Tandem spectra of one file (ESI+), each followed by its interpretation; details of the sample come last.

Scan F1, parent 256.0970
m/z 256.097 (1.00) <precursor>, m/z 94.066 (0.48) <C6H8N+ (loss of C9H6O3)>, m/z 91.055 (0.47) <C7H7+ benzyl/tropylium>, m/z 120.045 (0.16) <C7H6NO+ (loss of C8H8O2)>, m/z 138.055 (0.16) <C7H8NO2+ (*Nc1ccc(C(=O)O)cc1)>, m/z 86.097 (0.05), m/z 212.108 (0.05) <C14H14NO+ (loss of CO2)>, m/z 211.133 (0.04), m/z 238.086 (0.03) <C15H12NO2+ (loss of H2O)>, m/z 143.073 (0.03), m/z 90.977 (0.02), m/z 123.081 (0.01), m/z 121.102 (0.01), m/z 88.040 (0.01), m/z 133.086 (0.01), m/z 105.070 (0.01), m/z 105.034 (0.01), m/z 134.105 (0.01), m/z 193.121 (0.01), m/z 111.045 (0.01)
Interpretation: [M+H]+ of C15H13NO3, probably 4-[(2-phenylacetyl)amino]benzoic acid, O=C(Cc1ccccc1)Nc1ccc(C(=O)O)cc1. Class: Benzene and substituted derivatives. It comes off at 314 s.
Ranked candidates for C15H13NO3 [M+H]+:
  0.82 4-[(2-phenylacetyl)amino]benzoic acid, O=C(Cc1ccccc1)Nc1ccc(C(=O)O)cc1
  0.18 none of these

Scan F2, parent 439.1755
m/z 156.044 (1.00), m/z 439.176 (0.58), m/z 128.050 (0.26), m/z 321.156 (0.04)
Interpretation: Fragments with one fitting formula: 128.050 C9H6N+. No confident formula. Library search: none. It comes off at 317 s.

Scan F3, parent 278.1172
m/z 278.117 (1.00) <precursor>, m/z 143.073 (0.29) <C10H9N+•>, m/z 91.055 (0.13) <C7H7+ (loss of C11H9NO2)>, m/z 213.922 (0.08), m/z 160.076 (0.04) <C10H10NO+ (loss of C8H6O)>, m/z 90.977 (0.02), m/z 231.933 (0.02), m/z 183.912 (0.02), m/z 236.939 (0.02), m/z 201.923 (0.01), m/z 142.065 (0.01)
Interpretation: Ion C18H16NO2+, likely [M+H]+ of C18H15NO2; structure open. It comes off at 314 s.

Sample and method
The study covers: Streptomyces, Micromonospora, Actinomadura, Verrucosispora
Instrument: Q Exactive
Sample: medium: medium A1; method: Q Exactive, C18, positive mode; material: bacterial culture crude extract; extract: ethyl acetate; strain: PTE-030; time: 7 days
Title: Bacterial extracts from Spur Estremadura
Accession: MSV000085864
